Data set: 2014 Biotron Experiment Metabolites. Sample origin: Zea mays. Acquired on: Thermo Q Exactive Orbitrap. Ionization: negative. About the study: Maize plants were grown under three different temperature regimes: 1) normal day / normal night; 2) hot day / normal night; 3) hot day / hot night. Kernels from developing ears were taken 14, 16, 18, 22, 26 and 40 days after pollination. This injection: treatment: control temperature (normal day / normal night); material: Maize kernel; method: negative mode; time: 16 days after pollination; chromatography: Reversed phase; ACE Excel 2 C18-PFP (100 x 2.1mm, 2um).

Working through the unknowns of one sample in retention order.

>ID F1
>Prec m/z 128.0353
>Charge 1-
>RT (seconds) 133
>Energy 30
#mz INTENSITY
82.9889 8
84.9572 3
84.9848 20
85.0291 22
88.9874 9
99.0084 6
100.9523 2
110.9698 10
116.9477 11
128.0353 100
Small ions: 99.0084 C4H3O3-, 85.0291 C4H5O2-. Formula: undetermined. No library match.

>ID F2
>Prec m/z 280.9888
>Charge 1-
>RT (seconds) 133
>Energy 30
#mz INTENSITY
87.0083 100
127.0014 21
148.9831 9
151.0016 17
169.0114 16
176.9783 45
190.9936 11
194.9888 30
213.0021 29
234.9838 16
Formula: undetermined. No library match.

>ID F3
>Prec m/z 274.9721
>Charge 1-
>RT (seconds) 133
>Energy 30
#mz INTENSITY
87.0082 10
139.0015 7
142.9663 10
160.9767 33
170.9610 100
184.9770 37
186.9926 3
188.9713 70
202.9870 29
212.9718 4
Likely inorganic or metal-containing ion.

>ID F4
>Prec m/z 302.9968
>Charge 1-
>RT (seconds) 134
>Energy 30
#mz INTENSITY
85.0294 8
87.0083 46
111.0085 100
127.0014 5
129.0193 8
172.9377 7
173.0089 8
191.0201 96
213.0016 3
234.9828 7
Small ions: 173.0089 C6H5O6-, 87.0083 C3H3O3-, 85.0294 C4H5O2-. Formula: undetermined. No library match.

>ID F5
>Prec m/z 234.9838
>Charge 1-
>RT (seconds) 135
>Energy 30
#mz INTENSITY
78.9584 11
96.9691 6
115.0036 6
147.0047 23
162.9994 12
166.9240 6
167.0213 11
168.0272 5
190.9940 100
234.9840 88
Formula: undetermined. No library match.

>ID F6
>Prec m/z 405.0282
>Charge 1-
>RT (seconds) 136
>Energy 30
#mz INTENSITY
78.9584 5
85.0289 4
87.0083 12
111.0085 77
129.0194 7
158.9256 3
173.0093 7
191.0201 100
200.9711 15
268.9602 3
Small ions: 173.0093 C6H5O6-, 129.0194 C5H5O4-, 111.0085 C5H3O3-, 87.0083 C3H3O3-. Formula: undetermined. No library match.

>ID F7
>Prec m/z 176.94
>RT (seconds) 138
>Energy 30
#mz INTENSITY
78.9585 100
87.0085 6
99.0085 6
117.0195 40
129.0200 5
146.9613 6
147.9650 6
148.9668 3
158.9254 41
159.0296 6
Likely inorganic or metal-containing ion.

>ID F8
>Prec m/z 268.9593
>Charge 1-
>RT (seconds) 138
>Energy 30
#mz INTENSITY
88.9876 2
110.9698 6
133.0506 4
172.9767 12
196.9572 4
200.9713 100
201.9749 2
Likely inorganic or metal-containing ion.
